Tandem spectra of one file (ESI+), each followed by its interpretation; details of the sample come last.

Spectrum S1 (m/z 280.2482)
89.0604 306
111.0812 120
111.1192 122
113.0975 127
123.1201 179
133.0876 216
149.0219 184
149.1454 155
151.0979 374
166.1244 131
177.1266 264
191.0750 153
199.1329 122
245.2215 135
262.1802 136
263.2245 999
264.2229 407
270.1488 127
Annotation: Tentative composition C14H34NO4+. This scan alone may not settle the call. RT = 327 s

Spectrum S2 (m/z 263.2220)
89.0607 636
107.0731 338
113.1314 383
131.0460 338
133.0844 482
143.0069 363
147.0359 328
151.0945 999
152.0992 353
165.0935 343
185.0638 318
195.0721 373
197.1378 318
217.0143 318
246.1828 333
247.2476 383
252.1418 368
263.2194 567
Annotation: Tentative composition C14H31O4+. This scan alone may not settle the call. Some main peaks are unassigned, so the spectrum may be mixed. RT = 328 s

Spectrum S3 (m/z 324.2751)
89.0591 89 C4H9O2+
93.0684 70
95.0872 57
99.0435 55 C5H7O2+
133.0870 89 C6H13O3+
157.1594 116 C10H21O+
165.0936 67
177.1148 114
179.1055 63
195.1237 192 C8H19O5+
201.1874 53
217.8059 67
289.1727 58
293.1688 66
306.2044 57
307.1909 105
307.2496 999 C16H35O5+
308.2496 122
Annotation: Tentative composition C16H38NO5+. Estimated probability 0.66. RT = 330 s.
Candidates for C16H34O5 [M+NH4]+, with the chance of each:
  CCCCCCCCOCCOCCOCCOCCO (0.50)
  other (0.50)

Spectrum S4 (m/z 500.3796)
89.0608 206
99.0454 93
123.0785 89
133.0865 408 C6H13O3+
134.0903 85
157.1588 90 C10H21O+
165.0911 102 C10H13O2+
177.1158 156 C11H15NO+•
201.1842 179 C12H25O2+
223.1487 80 C17H19+
295.1837 90
309.2182 115
463.3078 90
483.3498 915 C24H51O9+
484.3570 222
498.3174 79
498.3512 94
500.3792 999 C24H54NO9+ (precursor)
Annotation: Tentative composition C24H54NO9+. This scan alone may not settle the call. Estimated probability 0.80. RT = 335 s.
Candidates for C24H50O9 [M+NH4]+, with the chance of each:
  CCCCCCCCOCCOCCOCCOCCOCCOCCOCCOCCO (0.11)
  other (0.89)

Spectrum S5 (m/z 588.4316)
89.0593 134 C4H9O2+
117.0917 81 C6H13O2+
125.0955 110 C8H13O+
133.0858 256 C6H13O3+
157.1579 165 C10H21O+
177.1099 176
189.1112 88 C9H17O4+
221.1375 108 C10H21O5+
227.1293 182 C12H19O4+
245.1396 90 C12H21O5+
265.1632 102 C12H25O6+
381.2206 79
415.2223 105
427.2384 95
569.3359 114
571.4060 345 C28H59O11+
572.4109 149
588.4329 999 C28H62NO11+ (precursor)
Annotation: Tentative composition C28H62NO11+. Estimated probability 0.57. RT = 335 s.
Candidates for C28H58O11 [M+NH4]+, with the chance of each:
  CCCCCCCCOCCOCCOCCOCCOCCOCCOCCOCCOCCOCCO (0.29)
  other (0.71)

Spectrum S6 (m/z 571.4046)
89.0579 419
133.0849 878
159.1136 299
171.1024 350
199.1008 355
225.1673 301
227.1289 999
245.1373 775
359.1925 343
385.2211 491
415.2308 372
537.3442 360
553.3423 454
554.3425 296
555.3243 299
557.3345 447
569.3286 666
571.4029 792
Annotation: Tentative composition C28H59O11+. This scan alone may not settle the call. Some main peaks are unassigned, so the spectrum may be mixed. RT = 337 s

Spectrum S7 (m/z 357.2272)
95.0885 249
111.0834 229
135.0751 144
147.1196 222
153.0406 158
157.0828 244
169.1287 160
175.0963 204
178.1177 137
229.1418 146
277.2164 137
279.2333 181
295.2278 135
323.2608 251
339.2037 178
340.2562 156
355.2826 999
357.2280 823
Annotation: No annotation. RT = 339 s

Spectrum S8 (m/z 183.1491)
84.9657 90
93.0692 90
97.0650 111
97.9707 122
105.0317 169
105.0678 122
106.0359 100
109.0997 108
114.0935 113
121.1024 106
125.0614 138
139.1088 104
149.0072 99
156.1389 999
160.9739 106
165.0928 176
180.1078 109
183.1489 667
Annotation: C10H19N2O+; most likely C10H18N2O as [M+H]+. No structure assigned. RT = 339 s

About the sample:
Listed for the study as a whole: Homo sapiens, environmental samples
Instrument: maXis
Preparation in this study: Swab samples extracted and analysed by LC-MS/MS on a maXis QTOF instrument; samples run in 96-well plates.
Run details: material: house wall surface
Study: Amazon skin and environmental samples
Accession: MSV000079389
